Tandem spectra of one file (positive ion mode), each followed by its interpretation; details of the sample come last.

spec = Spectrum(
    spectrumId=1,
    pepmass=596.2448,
    peaks=[(399.002,18),(370.003,5),(368.997,11),(342.985,6),(341.982,16),(340.980,39),(221.037,8),(193.016,38),(164.019,22),(163.017,100),(150.010,7),(149.006,71,"C4H5O6+"),(133.037,7),(104.995,72)]
)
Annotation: Tentative composition C32H38NO10+. This scan alone may not settle the call. (p = 0.89). RT 388 s.

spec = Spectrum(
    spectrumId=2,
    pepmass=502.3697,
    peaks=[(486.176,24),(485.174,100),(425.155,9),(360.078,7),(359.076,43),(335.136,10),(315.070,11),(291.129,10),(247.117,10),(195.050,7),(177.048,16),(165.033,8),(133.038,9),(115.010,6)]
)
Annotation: Tentative composition C27H52NO7+. This scan alone may not settle the call. Some main peaks are unassigned, so the spectrum may be mixed. RT 388 s.

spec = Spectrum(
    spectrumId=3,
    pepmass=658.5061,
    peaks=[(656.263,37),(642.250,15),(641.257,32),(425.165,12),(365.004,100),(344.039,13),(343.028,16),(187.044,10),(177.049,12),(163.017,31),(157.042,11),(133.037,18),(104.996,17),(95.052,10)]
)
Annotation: Tentative composition C33H72NO11+. This scan alone may not settle the call. RT 388 s.

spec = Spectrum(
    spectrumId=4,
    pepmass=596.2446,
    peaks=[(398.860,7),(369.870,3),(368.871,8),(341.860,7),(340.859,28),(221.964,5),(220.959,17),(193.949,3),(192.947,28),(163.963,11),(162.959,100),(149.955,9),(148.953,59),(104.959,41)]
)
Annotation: Tentative composition C32H38NO10+. This scan alone may not settle the call. Some main peaks are unassigned, so the spectrum may be mixed. RT 389 s.

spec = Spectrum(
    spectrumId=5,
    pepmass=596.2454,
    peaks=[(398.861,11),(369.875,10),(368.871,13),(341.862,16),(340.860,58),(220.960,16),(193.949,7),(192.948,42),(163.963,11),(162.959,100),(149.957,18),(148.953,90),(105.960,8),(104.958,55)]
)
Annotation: Tentative composition C32H38NO10+. This scan alone may not settle the call. Some main peaks are unassigned, so the spectrum may be mixed. RT 390 s.

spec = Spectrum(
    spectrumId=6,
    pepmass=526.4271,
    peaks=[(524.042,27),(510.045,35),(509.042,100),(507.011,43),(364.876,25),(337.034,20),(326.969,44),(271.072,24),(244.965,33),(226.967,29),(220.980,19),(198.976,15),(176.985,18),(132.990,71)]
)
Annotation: Tentative composition C27H60NO8+. This scan alone may not settle the call. Some main peaks are unassigned, so the spectrum may be mixed. RT 390 s.

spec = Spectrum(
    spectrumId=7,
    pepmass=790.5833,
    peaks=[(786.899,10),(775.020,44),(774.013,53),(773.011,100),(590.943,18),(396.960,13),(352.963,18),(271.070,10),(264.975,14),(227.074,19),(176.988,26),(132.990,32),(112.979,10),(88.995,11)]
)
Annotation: Tentative composition C39H84NO14+. This scan alone may not settle the call. RT 393 s.

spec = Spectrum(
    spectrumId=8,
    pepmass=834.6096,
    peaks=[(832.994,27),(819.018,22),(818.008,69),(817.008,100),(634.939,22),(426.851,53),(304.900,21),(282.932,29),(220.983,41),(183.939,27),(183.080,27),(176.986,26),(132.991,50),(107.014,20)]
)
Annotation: Tentative composition C41H88NO15+. This scan alone may not settle the call. RT 394 s.

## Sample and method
Source: Homo sapiens
Mass spectrometer: maXis
Material: skin swab
Title: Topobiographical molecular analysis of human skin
